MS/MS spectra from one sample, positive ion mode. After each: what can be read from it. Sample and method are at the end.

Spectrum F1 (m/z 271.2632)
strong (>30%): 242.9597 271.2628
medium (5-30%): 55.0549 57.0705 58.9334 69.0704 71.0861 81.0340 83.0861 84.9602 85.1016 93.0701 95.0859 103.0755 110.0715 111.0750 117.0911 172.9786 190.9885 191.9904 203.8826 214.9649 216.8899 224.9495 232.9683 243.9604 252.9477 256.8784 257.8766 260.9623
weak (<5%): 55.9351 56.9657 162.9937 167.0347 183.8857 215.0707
Likely formula C17H34O2 ([M+H]+, ion C17H35O2+). Elutes at 1.2 min. CE 40.

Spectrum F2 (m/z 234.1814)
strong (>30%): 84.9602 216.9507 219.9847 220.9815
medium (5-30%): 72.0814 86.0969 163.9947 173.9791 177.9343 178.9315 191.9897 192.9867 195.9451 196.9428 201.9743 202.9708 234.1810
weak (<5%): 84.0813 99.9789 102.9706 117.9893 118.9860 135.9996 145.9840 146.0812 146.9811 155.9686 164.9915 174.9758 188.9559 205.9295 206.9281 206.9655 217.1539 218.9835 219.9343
Best ion formula, uncertain: C10H24N3O3+. The call may need more than this one scan. Much of the strong signal is not assigned to this ion. The spectrum may be mixed. Elutes at 1.2 min. CE 40.

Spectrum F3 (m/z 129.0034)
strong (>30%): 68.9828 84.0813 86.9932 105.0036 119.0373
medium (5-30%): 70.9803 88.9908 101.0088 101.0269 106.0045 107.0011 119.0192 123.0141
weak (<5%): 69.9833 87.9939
Reads as magnesium adduct ion (MgC3H5O4+). (p = 0.81) The spectrum may be mixed. Elutes at 1.2 min. CE 40.

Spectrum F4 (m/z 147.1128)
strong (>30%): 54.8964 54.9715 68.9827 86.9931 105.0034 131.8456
Composition C6H15N2O2+; not identified further. Much of the strong signal is not assigned to this ion. Elutes at 1.2 min. CE 40.

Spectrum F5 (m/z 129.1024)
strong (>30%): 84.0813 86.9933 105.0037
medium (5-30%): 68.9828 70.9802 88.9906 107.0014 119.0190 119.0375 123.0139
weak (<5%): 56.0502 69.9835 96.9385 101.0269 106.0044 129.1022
Composition C6H13N2O+; not identified further. This ion alone may not settle the call. Much of the strong signal is not assigned to this ion. The spectrum may be mixed. Elutes at 1.2 min. CE 40.

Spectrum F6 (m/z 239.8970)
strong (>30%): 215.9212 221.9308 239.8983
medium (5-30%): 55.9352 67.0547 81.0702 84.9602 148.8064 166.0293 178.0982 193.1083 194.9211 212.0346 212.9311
Reads as inorganic or metal-containing ion. (p = 0.65) The spectrum may be mixed. Elutes at 1.2 min. CE 40.

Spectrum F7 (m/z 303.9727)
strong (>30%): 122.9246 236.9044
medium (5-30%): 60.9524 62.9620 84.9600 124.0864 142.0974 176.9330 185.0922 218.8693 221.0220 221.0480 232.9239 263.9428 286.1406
Reads as inorganic or metal-containing ion. (p = 0.65). Elutes at 1.2 min. CE 40.

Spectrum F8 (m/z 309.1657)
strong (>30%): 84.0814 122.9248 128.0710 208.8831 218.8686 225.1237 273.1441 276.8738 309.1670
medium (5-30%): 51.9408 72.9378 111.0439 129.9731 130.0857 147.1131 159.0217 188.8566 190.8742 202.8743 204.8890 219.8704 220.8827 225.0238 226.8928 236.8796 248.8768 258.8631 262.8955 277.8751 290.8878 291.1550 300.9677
Likely formula C12H24N2O7 ([M+H]+, ion C12H25N2O7+). The spectrum may be mixed. Elutes at 1.2 min. CE 40.

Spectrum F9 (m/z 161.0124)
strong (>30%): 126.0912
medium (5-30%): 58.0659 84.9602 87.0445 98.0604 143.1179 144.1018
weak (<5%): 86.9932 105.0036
Unknown. The spectrum may be mixed. Elutes at 1.2 min. CE 40.

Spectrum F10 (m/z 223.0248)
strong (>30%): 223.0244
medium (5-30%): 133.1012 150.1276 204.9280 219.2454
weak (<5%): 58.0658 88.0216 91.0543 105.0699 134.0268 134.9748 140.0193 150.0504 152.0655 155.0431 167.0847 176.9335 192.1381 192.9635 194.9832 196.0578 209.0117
Fragments with one fitting formula: 91.0543 C7H7+. Often a marker: 91.0543 (benzyl or tropylium); isomers are possible. Elutes at 1.2 min. CE 40.

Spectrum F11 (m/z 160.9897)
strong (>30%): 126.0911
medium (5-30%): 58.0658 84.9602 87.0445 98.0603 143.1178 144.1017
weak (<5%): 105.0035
Reads as inorganic or metal-containing ion. This scan alone may not settle the call. (p = 0.78) The spectrum may be mixed. Elutes at 1.2 min. CE 40.

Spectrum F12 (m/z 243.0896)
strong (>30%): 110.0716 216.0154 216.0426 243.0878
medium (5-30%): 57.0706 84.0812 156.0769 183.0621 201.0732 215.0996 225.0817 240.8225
Fragments with one fitting formula: 156.0769 C6H10N3O2+, 110.0716 C5H8N3+, 84.0812 C5H10N+, 57.0706 C4H9+. Often a marker: 110.0716 (histidine immonium), 84.0812 (lysine or pipecolate immonium); isomers are possible. Elutes at 1.2 min. CE 40.

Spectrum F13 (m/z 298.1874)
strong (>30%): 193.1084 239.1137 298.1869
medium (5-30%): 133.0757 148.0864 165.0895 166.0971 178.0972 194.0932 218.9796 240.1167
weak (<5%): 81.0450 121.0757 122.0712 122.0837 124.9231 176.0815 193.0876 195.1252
Best ion formula, uncertain: C13H24N5O3+. Likely class: Carboxylic acids and derivatives. (p = 0.76). Elutes at 1.2 min. CE 40.
Ranked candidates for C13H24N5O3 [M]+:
  Diphthamide, C[N+](C)(C)C(CCc1nc(CC(N)C(=O)O)c[nH]1)C(N)=O 0.26
  something else 0.74
Assigned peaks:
  133.0757 C8H9N2+
  148.0864 C8H10N3+
  166.0971 C8H12N3O+
  178.0972 C9H12N3O+
  193.1084 C9H13N4O+
  194.0932 C9H12N3O2+
  239.1137 C10H15N4O3+
  298.1869 precursor

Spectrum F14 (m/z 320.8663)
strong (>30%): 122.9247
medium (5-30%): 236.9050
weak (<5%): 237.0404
Reads as inorganic or metal-containing ion. (p = 0.80). Elutes at 1.2 min. CE 40.

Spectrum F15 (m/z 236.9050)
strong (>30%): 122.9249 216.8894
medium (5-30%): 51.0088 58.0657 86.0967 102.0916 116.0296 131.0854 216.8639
No annotation. The spectrum may be mixed. Elutes at 1.2 min. CE 40.

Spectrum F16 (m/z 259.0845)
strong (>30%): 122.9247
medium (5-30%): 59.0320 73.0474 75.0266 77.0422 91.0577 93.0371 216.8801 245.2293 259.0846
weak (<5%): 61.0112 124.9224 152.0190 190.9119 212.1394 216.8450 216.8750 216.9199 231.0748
Composition C12H16KN2O2+; not identified further. This ion alone may not settle the call. Much of the strong signal is not assigned to this ion. Elutes at 1.2 min. CE 40.

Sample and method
Organism or sample type: Triticum aestivum
Mass spectrometer: Thermo Q Exactive HF-X Orbitrap
Strain: Zhengmai 7698
Method: positive polarity, C18
Extract: 80% methanol
Material: grain
Run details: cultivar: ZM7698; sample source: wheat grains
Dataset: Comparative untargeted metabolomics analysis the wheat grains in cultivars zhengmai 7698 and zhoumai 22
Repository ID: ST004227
